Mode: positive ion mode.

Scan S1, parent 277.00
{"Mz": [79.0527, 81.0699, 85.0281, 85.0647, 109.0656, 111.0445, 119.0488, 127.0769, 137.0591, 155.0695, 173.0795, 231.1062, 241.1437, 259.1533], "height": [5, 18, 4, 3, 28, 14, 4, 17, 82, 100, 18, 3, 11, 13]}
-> Reads as inorganic or metal-containing ion. A better scan would help confirm this. RT 6.9 min.

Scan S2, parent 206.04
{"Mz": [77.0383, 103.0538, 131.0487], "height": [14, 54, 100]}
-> Reads as inorganic or metal-containing ion. A better scan would help confirm this. RT 7.2 min.

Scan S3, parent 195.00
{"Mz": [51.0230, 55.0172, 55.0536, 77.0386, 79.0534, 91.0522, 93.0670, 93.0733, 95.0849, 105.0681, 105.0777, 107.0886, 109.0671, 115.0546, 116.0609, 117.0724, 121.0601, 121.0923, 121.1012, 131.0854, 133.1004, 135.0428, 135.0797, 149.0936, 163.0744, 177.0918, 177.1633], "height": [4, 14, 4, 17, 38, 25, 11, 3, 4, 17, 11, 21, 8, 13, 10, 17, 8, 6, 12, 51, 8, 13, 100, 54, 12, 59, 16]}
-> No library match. No confident formula. RT 7.2 min.

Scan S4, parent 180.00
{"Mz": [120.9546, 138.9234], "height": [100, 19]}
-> Reads as inorganic or metal-containing ion. A better scan would help confirm this. The spectrum may be mixed. RT 7.1 min.

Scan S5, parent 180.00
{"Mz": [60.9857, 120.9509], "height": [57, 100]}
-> Reads as inorganic or metal-containing ion. A better scan would help confirm this. RT 7.0 min.

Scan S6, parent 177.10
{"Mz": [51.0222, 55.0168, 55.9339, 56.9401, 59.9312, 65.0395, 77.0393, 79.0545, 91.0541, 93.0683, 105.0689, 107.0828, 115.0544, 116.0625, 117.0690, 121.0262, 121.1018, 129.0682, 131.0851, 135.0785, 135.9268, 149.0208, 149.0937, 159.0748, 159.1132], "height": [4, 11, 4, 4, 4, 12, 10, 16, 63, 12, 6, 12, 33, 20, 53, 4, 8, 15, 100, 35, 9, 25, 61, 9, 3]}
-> Reads as inorganic or metal-containing ion. A better scan would help confirm this. RT 7.2 min.

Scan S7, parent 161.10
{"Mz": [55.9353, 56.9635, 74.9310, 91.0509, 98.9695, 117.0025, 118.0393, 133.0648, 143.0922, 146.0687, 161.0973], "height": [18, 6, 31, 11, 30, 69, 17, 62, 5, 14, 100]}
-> Reads as inorganic or metal-containing ion. A better scan would help confirm this. RT 7.2 min.

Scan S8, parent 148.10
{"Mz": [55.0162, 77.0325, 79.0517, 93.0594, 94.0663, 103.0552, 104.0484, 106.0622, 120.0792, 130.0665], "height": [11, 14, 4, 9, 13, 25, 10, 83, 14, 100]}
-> Reads as inorganic or metal-containing ion. A better scan would help confirm this. RT 7.1 min.

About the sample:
Organism or sample type: Mus musculus
Mass spectrometer: ABI Sciex 5600 TripleTOF
Treatment: none (chow diet)
Genotype: wild type
Material: serum
Sample: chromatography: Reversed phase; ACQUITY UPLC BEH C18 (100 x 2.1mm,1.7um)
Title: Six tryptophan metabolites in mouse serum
